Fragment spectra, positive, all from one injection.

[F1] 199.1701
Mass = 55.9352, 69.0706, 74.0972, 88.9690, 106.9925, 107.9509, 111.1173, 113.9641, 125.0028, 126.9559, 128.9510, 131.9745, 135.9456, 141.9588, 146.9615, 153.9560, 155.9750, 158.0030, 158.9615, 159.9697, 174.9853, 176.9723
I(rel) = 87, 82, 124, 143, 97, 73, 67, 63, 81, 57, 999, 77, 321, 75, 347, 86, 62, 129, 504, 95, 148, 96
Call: Main product ions: 111.1173 C8H15+, 69.0706 C5H9+. Ion C12H23O2+, likely [M+H]+ of C12H22O2; structure open. Much of the strong signal is not assigned to this ion. It comes off at 2.2 min.

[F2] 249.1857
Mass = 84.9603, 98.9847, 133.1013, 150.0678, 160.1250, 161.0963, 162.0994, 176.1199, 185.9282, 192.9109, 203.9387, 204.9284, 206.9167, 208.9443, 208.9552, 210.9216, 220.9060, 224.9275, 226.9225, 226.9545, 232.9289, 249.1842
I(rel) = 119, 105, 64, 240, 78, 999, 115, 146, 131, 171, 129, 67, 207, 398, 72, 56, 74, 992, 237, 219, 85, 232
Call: Fragment formulas: 161.0963 C11H13O+, 133.1013 C10H13+. Ion formula probably C16H25O2+. Much of the strong signal is not assigned to this ion. It comes off at 2.3 min.

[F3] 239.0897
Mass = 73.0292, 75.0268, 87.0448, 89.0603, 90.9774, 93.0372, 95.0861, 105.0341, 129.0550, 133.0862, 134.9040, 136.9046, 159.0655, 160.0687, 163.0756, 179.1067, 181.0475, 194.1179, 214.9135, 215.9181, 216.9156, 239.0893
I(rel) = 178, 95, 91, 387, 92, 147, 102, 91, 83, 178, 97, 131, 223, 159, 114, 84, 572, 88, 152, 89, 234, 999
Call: Fragment formulas: 181.0475 C7H10NaO4+, 163.0756 C10H11O2+, 159.0655 C7H11O4+, 133.0862 C6H13O3+, 89.0603 C4H9O2+, 73.0292 C3H5O2+. Ion C10H16NaO5+, likely [M+Na]+ of C10H16O5; structure open. It comes off at 2.3 min.

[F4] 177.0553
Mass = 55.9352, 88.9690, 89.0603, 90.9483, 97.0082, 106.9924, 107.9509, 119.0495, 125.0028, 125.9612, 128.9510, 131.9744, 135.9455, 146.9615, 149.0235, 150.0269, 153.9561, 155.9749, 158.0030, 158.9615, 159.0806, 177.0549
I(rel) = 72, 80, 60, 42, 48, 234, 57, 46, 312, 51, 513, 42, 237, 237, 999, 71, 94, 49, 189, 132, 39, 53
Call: Neutral losses: C2H4 to 149.0235. Fragment formulas: 149.0235 C8H5O3+, 119.0495 C8H7O+. Ion formula probably C10H9O3+. May be an in-source fragment. Much of the strong signal is not assigned to this ion. It comes off at 2.4 min.

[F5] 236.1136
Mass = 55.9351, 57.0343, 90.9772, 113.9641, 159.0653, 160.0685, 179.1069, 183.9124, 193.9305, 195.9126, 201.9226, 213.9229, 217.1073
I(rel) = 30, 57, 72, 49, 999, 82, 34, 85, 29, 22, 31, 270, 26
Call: [M+NH4]+ of C9H14O6; a weak lead is triacetin, CC(=O)OCC(COC(C)=O)OC(C)=O or something close to it. It comes off at 2.4 min.
Candidates for C9H14O6 [M+NH4]+, with the chance of each: 47% triacetin, CC(=O)OCC(COC(C)=O)OC(C)=O | 53% something else

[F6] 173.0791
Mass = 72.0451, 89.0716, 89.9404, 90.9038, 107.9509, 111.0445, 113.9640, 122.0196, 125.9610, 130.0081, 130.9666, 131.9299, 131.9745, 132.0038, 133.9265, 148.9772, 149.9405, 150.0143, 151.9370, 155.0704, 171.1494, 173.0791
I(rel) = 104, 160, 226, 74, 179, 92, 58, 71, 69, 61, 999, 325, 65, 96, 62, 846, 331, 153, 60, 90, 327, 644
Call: Ion formula probably C6H14NaO4+. The call may need more than this one scan. Much of the strong signal is not assigned to this ion. It comes off at 2.4 min.

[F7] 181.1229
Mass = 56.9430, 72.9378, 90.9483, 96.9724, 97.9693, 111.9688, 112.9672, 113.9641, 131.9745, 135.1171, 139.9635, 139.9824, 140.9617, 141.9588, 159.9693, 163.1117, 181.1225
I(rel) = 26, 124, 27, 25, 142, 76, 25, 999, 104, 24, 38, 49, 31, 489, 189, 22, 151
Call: Ion formula probably C11H17O2+. This ion alone may not settle the call. Much of the strong signal is not assigned to this ion. It comes off at 2.4 min.

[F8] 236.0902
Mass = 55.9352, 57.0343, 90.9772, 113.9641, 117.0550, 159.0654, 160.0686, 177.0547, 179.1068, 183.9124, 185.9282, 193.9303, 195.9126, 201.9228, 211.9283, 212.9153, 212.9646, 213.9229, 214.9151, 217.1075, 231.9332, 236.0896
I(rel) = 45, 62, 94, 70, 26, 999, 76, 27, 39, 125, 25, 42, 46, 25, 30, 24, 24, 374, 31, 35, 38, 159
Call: [M+Na]+ of C10H15NO4; best candidate, uncertain: kainic acid, C=C(C)C1CNC(C(=O)O)C1CC(=O)O. This ion alone may not settle the call. It comes off at 2.4 min.

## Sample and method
Mass spectrometer: Q Exactive HF-X
Run type: blank
Method: positive mode, MS2, Q Exactive HF-X
Study: DOM Interlab-LCMS 2021 - lab 18
